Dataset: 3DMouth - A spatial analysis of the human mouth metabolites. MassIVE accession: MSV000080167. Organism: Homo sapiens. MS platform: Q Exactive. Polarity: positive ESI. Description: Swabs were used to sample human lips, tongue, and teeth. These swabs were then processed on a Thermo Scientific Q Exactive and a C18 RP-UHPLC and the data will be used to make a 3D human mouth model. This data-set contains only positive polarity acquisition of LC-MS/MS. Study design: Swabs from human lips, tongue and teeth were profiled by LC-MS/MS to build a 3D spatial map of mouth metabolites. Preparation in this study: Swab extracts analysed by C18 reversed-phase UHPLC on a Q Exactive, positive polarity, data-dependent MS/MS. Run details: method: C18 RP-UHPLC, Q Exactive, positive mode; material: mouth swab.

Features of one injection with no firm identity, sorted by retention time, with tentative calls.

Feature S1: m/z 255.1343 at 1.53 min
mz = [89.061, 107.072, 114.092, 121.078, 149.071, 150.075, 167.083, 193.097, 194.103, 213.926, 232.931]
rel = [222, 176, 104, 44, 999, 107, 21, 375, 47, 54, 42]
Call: Tentatively Cc1ccc(NC(=O)OCCOCCO)cc1N or a related isomer (C12H18N2O4, [M+H]+). Likely class: Benzene and substituted derivatives.
Peaks:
  193.097 = C10H13N2O2+ (C2H6O2 lost)
  149.071 = C8H9N2O+ (C4H10O3 lost)
  121.078 = C7H9N2+ (C5H10O4 lost)
  114.092 = C6H12NO+ (C6H7NO3 lost)
  107.072 = C4H11O3+ (C8H8N2O lost)
  89.061 = C4H9O2+ (C8H10N2O2 lost)
Candidates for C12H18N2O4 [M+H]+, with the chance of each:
  Cc1ccc(NC(=O)OCCOCCO)cc1N, p=0.39
  Cc1ccc(N)cc1NC(=O)OCCOCCO, p=0.21
  Cc1c(N)cccc1NC(=O)OCCOCCO, p=0.15
  something else, p=0.25

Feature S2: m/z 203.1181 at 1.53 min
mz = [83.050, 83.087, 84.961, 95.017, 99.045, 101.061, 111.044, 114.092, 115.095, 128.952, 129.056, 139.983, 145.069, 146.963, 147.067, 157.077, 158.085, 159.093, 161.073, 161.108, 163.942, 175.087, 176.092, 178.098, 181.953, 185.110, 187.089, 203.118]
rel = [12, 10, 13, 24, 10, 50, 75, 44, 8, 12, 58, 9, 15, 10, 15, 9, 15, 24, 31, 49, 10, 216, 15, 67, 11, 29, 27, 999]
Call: Ion formula probably C12H15N2O+.
Peaks:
  203.118 = C12H15N2O+ (precursor)
  187.089 = C11H11N2O+ (CH4 lost)
  185.110 = C12H13N2+ (H2O lost)
  175.087 = C10H11N2O+ (C2H4 lost)
  161.108 = C10H13N2+ (C2H2O lost)
  159.093 = C10H11N2+ (C2H4O lost)
  157.077 = C10H9N2+ (C2H6O lost)
  114.092 = C6H12NO+ (C6H3N lost)
  83.087 = C6H11+ (C6H4N2O lost)
  83.050 = C5H7O+ (C7H8N2 lost)

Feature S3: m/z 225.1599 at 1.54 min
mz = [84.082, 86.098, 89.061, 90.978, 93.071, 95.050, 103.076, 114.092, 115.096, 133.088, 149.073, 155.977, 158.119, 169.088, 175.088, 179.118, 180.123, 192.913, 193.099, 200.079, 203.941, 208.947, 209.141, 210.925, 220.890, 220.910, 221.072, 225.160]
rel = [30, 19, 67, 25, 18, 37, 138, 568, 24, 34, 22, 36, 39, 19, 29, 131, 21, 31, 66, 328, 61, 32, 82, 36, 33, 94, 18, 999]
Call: Ion formula probably C12H21N2O2+.
Peaks:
  225.160 = C12H21N2O2+ (precursor)
  179.118 = C10H15N2O+ (C2H6O lost)
  158.119 = C8H16NO2+ (C4H5N lost)
  114.092 = C6H12NO+ (C6H9NO lost)
  103.076 = C5H11O2+ (C7H10N2 lost)
  95.050 = C6H7O+ (C6H14N2O lost)
  84.082 = C5H10N+ (C7H11NO2 lost)

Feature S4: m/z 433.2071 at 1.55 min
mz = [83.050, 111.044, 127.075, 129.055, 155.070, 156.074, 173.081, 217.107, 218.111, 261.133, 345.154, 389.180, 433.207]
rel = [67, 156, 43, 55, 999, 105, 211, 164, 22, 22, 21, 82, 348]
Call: [M+H]+ of C20H32O10; best candidate, uncertain: 1,4,7,14,17,20-hexaoxacyclohexacosane-8,13,21,26-tetrone, O=C1CCCCC(=O)OCCOCCOC(=O)CCCCC(=O)OCCOCCO1. Likely class: Carboxylic acids and derivatives.
Peaks:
  433.207 = C20H33O10+ (precursor)
  389.180 = C18H29O9+ (C2H4O lost)
  217.107 = C10H17O5+
  129.055 = C6H9O3+
  127.075 = C7H11O2+
  111.044 = C6H7O2+
  83.050 = C5H7O+
Candidates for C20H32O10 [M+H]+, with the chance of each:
  1,4,7,14,17,20-hexaoxacyclohexacosane-8,13,21,26-tetrone, O=C1CCCCC(=O)OCCOCCOC(=O)CCCCC(=O)OCCOCCO1, p=0.67
  something else, p=0.33

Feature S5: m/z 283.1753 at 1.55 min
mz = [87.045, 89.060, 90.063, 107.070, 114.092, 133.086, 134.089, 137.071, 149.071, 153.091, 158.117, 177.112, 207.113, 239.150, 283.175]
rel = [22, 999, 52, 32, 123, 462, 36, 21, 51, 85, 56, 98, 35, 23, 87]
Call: Likely Hexaethylene glycol, OCCOCCOCCOCCOCCOCCO (C12H26O7, [M+H]+). Likely class: Organooxygen compounds.
Peaks:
  283.175 = C12H27O7+ (precursor)
  177.112 = C8H17O4+ (C4H10O3 lost)
  153.091 = C9H13O2+ (C3H14O5 lost)
  133.086 = C6H13O3+ (C6H14O4 lost)
  89.060 = C4H9O2+ (C8H18O5 lost)
Candidates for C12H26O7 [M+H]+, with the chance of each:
  Hexaethylene glycol, OCCOCCOCCOCCOCCOCCO, p=0.81
  something else, p=0.19

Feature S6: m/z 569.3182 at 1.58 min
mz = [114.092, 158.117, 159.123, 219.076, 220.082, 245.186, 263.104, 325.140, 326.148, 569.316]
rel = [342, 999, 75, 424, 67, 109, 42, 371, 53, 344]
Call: Ion formula probably C27H45N4O9+.
Peaks:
  569.316 = C27H45N4O9+ (precursor)
  326.148 = C12H24NO9+
  245.186 = C12H25N2O3+
  219.076 = C11H11N2O3+
  158.117 = C8H16NO2+
  114.092 = C6H12NO+

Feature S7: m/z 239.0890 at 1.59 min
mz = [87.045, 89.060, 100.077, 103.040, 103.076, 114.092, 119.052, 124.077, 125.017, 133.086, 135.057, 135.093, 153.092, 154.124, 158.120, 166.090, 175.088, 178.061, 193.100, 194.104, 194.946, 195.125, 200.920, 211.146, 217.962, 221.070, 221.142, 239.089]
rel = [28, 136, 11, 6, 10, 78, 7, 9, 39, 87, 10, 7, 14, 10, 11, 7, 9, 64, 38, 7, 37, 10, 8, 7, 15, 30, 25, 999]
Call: [M+Na]+ of C10H16O5; best candidate, uncertain: Lactone G (AA-DEG), O=C1CCCCC(=O)OCCOCCO1. This ion alone may not settle the call.
Peaks:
  239.089 = C10H16NaO5+ (precursor)
  153.092 = C9H13O2+ (CH3NaO3 lost)
  133.086 = C6H13O3+ (C4H3NaO2 lost)
  103.076 = C5H11O2+ (C5H5NaO3 lost)
  103.040 = C4H7O3+ (C6H9NaO2 lost)
  89.060 = C4H9O2+ (C6H7NaO3 lost)
  87.045 = C4H7O2+ (C6H9NaO3 lost)

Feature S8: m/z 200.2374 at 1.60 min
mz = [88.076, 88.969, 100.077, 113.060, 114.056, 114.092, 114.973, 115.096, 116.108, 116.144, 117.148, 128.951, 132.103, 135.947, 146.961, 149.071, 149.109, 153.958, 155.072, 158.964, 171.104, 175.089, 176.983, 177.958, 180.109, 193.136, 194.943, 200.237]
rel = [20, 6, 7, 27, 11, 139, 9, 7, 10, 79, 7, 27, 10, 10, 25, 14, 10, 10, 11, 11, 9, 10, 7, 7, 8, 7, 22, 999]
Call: Ion formula probably C13H30N+.

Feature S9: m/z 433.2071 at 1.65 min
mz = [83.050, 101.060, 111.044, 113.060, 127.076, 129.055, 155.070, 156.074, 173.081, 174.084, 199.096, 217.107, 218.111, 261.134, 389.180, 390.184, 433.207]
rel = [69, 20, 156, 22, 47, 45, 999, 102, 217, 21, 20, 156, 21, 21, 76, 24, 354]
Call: [M+H]+ of C20H32O10; best candidate, uncertain: 1,4,7,14,17,20-hexaoxacyclohexacosane-8,13,21,26-tetrone, O=C1CCCCC(=O)OCCOCCOC(=O)CCCCC(=O)OCCOCCO1.
Peaks:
  433.207 = C20H33O10+ (precursor)
  389.180 = C18H29O9+ (C2H4O lost)
  217.107 = C10H17O5+
  129.055 = C6H9O3+
  127.076 = C7H11O2+
  111.044 = C6H7O2+
  83.050 = C5H7O+
Candidates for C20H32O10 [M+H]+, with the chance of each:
  1,4,7,14,17,20-hexaoxacyclohexacosane-8,13,21,26-tetrone, O=C1CCCCC(=O)OCCOCCOC(=O)CCCCC(=O)OCCOCCO1, p=0.67
  something else, p=0.33

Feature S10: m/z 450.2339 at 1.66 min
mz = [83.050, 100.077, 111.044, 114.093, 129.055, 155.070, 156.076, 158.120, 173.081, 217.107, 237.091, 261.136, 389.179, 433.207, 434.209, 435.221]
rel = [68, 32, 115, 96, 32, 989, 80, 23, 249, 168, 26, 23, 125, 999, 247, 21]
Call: Likely 1,4,7,14,17,20-hexaoxacyclohexacosane-8,13,21,26-tetrone, O=C1CCCCC(=O)OCCOCCOC(=O)CCCCC(=O)OCCOCCO1 (C20H32O10, [M+NH4]+). Likely class: Carboxylic acids and derivatives.
Peaks:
  433.207 = C20H33O10+ (NH3 lost)
  389.179 = C18H29O9+ (C2H7NO lost)
  217.107 = C10H17O5+
  111.044 = C6H7O2+
  83.050 = C5H7O+
Candidates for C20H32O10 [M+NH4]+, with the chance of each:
  1,4,7,14,17,20-hexaoxacyclohexacosane-8,13,21,26-tetrone, O=C1CCCCC(=O)OCCOCCOC(=O)CCCCC(=O)OCCOCCO1, p=0.73
  something else, p=0.27

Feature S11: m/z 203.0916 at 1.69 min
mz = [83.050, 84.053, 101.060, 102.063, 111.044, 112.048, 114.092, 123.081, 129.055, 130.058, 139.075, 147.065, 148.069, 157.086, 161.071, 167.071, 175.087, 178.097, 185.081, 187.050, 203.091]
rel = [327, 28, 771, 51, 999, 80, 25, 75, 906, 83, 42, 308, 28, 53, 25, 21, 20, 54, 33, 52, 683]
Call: Ion C9H15O5+, likely [M+H]+ of C9H14O5; structure open.
Peaks:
  203.091 = C9H15O5+ (precursor)
  157.086 = C8H13O3+ (CH2O2 lost)
  147.065 = C6H11O4+ (C3H4O lost)
  139.075 = C8H11O2+ (CH2O2 + H2O lost)
  129.055 = C6H9O3+ (C3H6O2 lost)
  123.081 = C8H11O+ (CH4O4 lost)
  111.044 = C6H7O2+ (C3H8O3 lost)
  101.060 = C5H9O2+ (C4H6O3 lost)
  83.050 = C5H7O+ (C4H8O4 lost)
Candidates, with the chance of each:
  6-(2,3-dihydroxypropoxy)-6-oxohexanoic acid, O=C(O)CCCCC(=O)OCC(O)CO as [M+H-H2O]+, p=0.09
  6-(oxiran-2-ylmethoxy)-6-oxohexanoic acid, O=C(O)CCCCC(=O)OCC1CO1 as [M+H]+, p=0.03
  O=C1CCCCC(=O)OCC(O)CO1 as [M+H]+ (in silico), p=0.03
  something else, p=0.85

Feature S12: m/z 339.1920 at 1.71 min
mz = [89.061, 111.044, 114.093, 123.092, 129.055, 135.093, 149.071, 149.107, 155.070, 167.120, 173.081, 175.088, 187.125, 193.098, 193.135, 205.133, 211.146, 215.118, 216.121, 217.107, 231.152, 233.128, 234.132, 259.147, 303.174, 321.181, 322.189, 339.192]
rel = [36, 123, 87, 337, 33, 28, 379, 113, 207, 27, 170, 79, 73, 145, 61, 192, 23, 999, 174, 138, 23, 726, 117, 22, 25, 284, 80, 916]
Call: Ion C17H27N2O5+, likely [M+H]+ of C17H26N2O5; structure open. A better scan would help confirm this.
Peaks:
  339.192 = C17H27N2O5+ (precursor)
  321.181 = C17H25N2O4+ (H2O lost)
  233.128 = C13H17N2O2+ (C4H10O3 lost)
  217.107 = C10H17O5+ (C7H10N2 lost)
  205.133 = C12H17N2O+ (C5H10O4 lost)
  193.135 = C11H17N2O+ (C6H10O4 lost)
  193.098 = C10H13N2O2+ (C7H14O3 lost)
  187.125 = C12H15N2+ (C5H12O5 lost)
  175.088 = C10H11N2O+ (C7H16O4 lost)
  149.107 = C9H13N2+ (C8H14O5 lost)
  149.071 = C8H9N2O+ (C9H18O4 lost)
  123.092 = C7H11N2+
  114.093 = C6H12NO+
  111.044 = C6H7O2+

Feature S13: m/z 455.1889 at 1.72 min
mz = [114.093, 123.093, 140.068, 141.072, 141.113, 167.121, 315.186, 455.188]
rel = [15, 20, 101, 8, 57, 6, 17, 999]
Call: Composition C20H32NaO10+; not identified further. This ion alone may not settle the call.

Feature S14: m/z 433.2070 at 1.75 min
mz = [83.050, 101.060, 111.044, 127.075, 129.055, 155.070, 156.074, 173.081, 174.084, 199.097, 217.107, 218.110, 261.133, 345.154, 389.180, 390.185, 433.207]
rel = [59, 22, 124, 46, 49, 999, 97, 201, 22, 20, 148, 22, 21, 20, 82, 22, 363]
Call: [M+H]+ of C20H32O10; best candidate, uncertain: 1,4,7,14,17,20-hexaoxacyclohexacosane-8,13,21,26-tetrone, O=C1CCCCC(=O)OCCOCCOC(=O)CCCCC(=O)OCCOCCO1.
Peaks:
  433.207 = C20H33O10+ (precursor)
  389.180 = C18H29O9+ (C2H4O lost)
  217.107 = C10H17O5+
  129.055 = C6H9O3+
  127.075 = C7H11O2+
  111.044 = C6H7O2+
  83.050 = C5H7O+
Candidates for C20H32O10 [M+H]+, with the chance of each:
  1,4,7,14,17,20-hexaoxacyclohexacosane-8,13,21,26-tetrone, O=C1CCCCC(=O)OCCOCCOC(=O)CCCCC(=O)OCCOCCO1, p=0.67
  something else, p=0.33

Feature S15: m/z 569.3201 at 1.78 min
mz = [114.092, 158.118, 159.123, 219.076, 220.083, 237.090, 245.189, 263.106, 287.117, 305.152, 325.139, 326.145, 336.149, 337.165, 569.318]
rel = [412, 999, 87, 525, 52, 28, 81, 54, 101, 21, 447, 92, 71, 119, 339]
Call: Ion formula probably C27H45N4O9+.
Peaks:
  569.318 = C27H45N4O9+ (precursor)
  336.149 = C17H22NO6+
  220.083 = C8H14NO6+
  219.076 = C11H11N2O3+
  158.118 = C8H16NO2+
  114.092 = C6H12NO+

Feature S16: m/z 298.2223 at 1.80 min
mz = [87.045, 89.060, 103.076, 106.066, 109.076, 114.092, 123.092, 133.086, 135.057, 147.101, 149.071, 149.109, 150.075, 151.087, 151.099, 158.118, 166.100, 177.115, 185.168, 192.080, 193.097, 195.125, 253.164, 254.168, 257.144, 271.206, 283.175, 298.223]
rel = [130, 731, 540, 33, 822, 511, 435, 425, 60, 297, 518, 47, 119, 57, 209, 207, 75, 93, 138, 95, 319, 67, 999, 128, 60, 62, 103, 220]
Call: Ion formula probably C13H32NO6+. A better scan would help confirm this.
Peaks:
  298.223 = C13H32NO6+ (precursor)
  253.164 = C11H25O6+ (C2H7N lost)
  158.118 = C8H16NO2+ (C5H16O4 lost)
  147.101 = C7H15O3+ (C6H17NO3 lost)
  133.086 = C6H13O3+ (C7H19NO3 lost)
  103.076 = C5H11O2+ (C8H21NO4 lost)
  89.060 = C4H9O2+
  87.045 = C4H7O2+

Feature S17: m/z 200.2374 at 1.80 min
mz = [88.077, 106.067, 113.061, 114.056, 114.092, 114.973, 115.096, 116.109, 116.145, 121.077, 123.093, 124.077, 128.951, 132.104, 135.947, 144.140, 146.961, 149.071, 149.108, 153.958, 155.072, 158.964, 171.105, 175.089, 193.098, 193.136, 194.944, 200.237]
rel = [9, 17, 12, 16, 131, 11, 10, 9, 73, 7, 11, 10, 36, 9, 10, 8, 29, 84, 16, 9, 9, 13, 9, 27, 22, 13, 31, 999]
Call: Ion formula probably C13H30N+.

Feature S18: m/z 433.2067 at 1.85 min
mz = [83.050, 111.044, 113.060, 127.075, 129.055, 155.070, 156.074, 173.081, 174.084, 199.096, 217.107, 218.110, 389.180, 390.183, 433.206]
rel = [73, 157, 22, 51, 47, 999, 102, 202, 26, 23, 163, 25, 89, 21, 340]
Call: [M+H]+ of C20H32O10; best candidate, uncertain: 1,4,7,14,17,20-hexaoxacyclohexacosane-8,13,21,26-tetrone, O=C1CCCCC(=O)OCCOCCOC(=O)CCCCC(=O)OCCOCCO1. Likely class: Carboxylic acids and derivatives.
Peaks:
  433.206 = C20H33O10+ (precursor)
  389.180 = C18H29O9+ (C2H4O lost)
  217.107 = C10H17O5+
  129.055 = C6H9O3+
  127.075 = C7H11O2+
  111.044 = C6H7O2+
  83.050 = C5H7O+
Candidates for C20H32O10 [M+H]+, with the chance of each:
  1,4,7,14,17,20-hexaoxacyclohexacosane-8,13,21,26-tetrone, O=C1CCCCC(=O)OCCOCCOC(=O)CCCCC(=O)OCCOCCO1, p=0.67
  something else, p=0.33

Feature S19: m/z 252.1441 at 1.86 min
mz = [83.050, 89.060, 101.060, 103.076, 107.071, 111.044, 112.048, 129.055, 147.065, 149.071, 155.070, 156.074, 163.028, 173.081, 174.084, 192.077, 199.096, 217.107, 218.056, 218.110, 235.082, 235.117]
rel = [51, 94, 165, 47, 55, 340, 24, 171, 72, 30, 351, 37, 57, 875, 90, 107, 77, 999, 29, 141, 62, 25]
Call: Tentatively 6-[2-(2-hydroxyethoxy)ethoxy]-6-oxohexanoic acid, O=C(O)CCCCC(=O)OCCOCCO or a related isomer (C10H18O6, [M+NH4]+).
Peaks:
  217.107 = C10H17O5+ (H2O + NH3 lost)
  199.096 = C10H15O4+ (2 H2O + NH3 lost)
  147.065 = C6H11O4+ (C4H11NO2 lost)
  129.055 = C6H9O3+ (C4H13NO3 lost)
  111.044 = C6H7O2+ (C4H15NO4 lost)
  107.071 = C4H11O3+ (C6H11NO3 lost)
  103.076 = C5H11O2+ (C5H11NO4 lost)
  101.060 = C5H9O2+ (C5H13NO4 lost)
  89.060 = C4H9O2+ (C6H13NO4 lost)
  83.050 = C5H7O+ (C5H15NO5 lost)
Candidates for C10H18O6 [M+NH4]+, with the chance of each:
  6-[2-(2-hydroxyethoxy)ethoxy]-6-oxohexanoic acid, O=C(O)CCCCC(=O)OCCOCCO, p=0.41
  bis(2-hydroxyethyl) hexanedioate, O=C(CCCCC(=O)OCCO)OCCO, p=0.22
  bis(2-hydroxyethyl) 3-methylpentanedioate, CC(CC(=O)OCCO)CC(=O)OCCO, p=0.04
  something else, p=0.33
